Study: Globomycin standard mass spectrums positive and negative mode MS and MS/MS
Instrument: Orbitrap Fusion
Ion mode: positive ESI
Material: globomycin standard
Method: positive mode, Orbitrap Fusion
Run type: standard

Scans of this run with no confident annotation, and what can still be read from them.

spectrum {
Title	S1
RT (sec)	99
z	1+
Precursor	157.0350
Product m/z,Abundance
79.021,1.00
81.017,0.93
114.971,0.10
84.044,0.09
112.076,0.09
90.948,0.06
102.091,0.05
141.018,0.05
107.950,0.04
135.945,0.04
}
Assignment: Composition C4H13O2S2+; not identified further. Some main peaks are unassigned, so the spectrum may be mixed.

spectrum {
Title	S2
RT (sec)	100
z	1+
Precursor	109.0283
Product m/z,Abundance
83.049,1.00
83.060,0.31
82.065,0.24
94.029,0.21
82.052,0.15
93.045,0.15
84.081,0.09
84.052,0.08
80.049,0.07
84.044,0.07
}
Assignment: Composition C6H5O2+; not identified further. A better scan would help confirm this. Some main peaks are unassigned, so the spectrum may be mixed.

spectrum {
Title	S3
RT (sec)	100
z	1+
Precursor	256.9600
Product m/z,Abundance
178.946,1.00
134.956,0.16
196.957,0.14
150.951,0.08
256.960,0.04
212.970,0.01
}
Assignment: Reads as inorganic or metal-containing ion.

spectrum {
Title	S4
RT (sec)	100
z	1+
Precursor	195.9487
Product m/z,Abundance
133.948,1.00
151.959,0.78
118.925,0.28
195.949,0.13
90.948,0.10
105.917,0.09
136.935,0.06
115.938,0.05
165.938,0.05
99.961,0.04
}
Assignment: Reads as inorganic or metal-containing ion.

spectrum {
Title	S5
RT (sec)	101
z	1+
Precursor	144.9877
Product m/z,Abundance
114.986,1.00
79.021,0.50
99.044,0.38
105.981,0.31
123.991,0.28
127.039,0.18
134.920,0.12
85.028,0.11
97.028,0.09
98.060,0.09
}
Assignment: No annotation.

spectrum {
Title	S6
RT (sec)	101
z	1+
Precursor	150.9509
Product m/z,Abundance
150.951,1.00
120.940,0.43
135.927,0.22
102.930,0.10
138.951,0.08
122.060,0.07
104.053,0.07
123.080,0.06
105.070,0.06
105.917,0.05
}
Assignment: Reads as inorganic or metal-containing ion.

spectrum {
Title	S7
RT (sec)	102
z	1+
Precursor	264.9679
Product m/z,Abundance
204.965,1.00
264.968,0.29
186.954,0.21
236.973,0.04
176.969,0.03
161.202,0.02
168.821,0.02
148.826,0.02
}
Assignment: Reads as inorganic or metal-containing ion.

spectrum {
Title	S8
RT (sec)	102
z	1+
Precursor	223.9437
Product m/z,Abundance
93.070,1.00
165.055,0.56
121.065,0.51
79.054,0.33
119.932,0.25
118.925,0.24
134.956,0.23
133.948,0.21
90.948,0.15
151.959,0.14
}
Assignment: Unknown.

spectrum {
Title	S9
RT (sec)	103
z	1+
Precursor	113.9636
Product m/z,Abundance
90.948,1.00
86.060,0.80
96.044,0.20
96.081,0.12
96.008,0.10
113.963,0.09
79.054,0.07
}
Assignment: Unknown.

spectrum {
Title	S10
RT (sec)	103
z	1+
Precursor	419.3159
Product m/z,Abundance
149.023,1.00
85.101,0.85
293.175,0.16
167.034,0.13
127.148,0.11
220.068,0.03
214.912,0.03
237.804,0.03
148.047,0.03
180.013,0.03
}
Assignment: Ion C26H43O4+, likely [M+H]+ of C26H42O4; structure open.
Peak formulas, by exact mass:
m/z 85.101 C6H13+
m/z 127.148 C9H19+
m/z 149.023 C8H5O3+
m/z 167.034 C8H7O4+
m/z 293.175 C17H25O4+
Possible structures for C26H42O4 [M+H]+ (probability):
Diisononyl phthalate, CC(C)CCCCCCOC(=O)c1ccccc1C(=O)OCCCCCCC(C)C, p=0.30
Bis(3,5,5-trimethylhexyl) phthalate, CC(CCOC(=O)c1ccccc1C(=O)OCCC(C)CC(C)(C)C)CC(C)(C)C, p=0.06
Dinonyl phthalate, CCCCCCCCCOC(=O)c1ccccc1C(=O)OCCCCCCCCC, p=0.05
none of these, p=0.59

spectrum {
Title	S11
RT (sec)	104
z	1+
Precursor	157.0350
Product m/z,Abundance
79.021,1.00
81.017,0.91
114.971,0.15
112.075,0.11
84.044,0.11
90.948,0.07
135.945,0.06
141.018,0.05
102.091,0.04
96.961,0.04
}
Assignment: Composition C4H13O2S2+; not identified further. Some main peaks are unassigned, so the spectrum may be mixed.

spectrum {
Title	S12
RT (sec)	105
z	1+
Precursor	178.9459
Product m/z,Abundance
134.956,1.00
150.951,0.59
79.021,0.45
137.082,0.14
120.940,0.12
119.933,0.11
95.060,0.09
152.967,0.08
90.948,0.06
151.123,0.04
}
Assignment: Reads as inorganic or metal-containing ion.

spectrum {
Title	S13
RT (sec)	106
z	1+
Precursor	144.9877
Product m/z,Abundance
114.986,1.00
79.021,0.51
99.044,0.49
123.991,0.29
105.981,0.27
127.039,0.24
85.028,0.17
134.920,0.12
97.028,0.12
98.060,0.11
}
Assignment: Not annotated.

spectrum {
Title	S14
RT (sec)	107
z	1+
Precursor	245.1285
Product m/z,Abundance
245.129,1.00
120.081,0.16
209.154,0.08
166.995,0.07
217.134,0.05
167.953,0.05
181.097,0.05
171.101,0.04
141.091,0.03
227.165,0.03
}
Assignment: Ion C14H17N2O2+, likely [M+H]+ of C14H16N2O2; structure open.

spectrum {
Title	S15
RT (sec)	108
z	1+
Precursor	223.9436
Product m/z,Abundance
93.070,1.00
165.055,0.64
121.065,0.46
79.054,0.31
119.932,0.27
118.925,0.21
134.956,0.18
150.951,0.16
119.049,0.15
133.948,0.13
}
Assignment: No annotation.
